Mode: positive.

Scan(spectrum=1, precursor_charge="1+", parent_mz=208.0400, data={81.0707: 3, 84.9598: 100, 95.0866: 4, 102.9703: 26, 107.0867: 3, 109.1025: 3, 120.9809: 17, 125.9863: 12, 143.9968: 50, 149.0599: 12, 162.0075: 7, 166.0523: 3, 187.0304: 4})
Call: Reads as calcium adduct ion (CaC7H10N3O2+). It comes off at 2.7 min.

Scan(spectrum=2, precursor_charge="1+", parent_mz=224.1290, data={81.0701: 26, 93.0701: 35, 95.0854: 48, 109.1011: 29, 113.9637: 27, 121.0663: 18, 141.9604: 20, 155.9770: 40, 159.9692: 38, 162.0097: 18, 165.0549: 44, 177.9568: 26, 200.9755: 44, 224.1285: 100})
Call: Precursor loses C3H9N to 165.0549, C5H7NO3 to 95.0854. Low-mass fragments fit 109.1011 C8H13+, 95.0854 C7H11+, 93.0701 C7H9+, 81.0701 C6H9+. No formula scored well. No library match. It comes off at 2.3 min.

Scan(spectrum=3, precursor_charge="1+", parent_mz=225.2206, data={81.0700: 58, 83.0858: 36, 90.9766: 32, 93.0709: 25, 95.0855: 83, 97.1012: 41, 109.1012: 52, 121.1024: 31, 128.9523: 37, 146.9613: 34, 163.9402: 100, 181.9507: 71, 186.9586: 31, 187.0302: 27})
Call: Tentative composition C15H29O+. Some main peaks are unassigned, so the spectrum may be mixed. It comes off at 2.3 min.

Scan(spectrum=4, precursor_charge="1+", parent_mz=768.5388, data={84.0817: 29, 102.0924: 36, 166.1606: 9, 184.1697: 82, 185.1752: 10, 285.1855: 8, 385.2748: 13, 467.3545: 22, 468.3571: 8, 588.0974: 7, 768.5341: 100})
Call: Low-mass fragments fit 102.0924 C5H12NO+, 84.0817 C5H10N+. Possible markers: 84.0817 (lysine or pipecolate immonium). No formula scored well. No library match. It comes off at 2.6 min.

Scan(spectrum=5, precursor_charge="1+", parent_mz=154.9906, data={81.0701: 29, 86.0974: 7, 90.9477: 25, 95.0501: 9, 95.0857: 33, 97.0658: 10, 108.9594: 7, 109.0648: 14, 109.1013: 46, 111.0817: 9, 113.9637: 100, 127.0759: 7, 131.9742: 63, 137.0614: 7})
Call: Reads as iron adduct ion (FeC4H7N2O+). It comes off at 2.7 min.

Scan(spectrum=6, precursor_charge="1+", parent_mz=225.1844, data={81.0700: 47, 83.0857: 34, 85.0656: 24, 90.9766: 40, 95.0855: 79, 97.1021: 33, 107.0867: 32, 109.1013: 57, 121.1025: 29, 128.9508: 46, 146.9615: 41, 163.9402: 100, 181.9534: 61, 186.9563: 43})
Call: Tentative composition C14H25O2+. It comes off at 2.5 min.
Peak formulas, by exact mass: 81.0700 C6H9+ (loss of C8H16O2); 83.0857 C6H11+ (loss of C8H14O2); 85.0656 C5H9O+ (loss of C9H16O); 95.0855 C7H11+ (loss of C7H14O2); 97.1021 C7H13+ (loss of C7H12O2); 107.0867 C8H11+ (loss of C6H14O2); 109.1013 C8H13+ (loss of C6H12O2); 121.1025 C9H13+ (loss of C5H12O2)

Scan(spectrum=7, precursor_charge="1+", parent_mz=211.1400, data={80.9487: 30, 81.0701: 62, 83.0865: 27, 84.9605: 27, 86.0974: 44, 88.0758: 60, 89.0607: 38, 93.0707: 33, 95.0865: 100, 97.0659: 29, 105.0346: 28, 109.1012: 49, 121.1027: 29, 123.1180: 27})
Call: Low-mass fragments fit 88.0758 C4H10NO+. No formula scored well. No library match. It comes off at 2.3 min.

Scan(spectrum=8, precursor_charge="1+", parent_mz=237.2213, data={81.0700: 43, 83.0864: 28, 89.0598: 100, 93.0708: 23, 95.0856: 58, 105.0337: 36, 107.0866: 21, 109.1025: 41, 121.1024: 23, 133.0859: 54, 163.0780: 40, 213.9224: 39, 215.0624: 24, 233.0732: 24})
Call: Composition C16H29O+; not identified further. It comes off at 2.4 min.

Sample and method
Instrument: Q Exactive
Preparation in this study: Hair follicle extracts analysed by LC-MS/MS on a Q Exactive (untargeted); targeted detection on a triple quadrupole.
Sample metadata: run type: standard
Project: hair follicles propimycin detection
MassIVE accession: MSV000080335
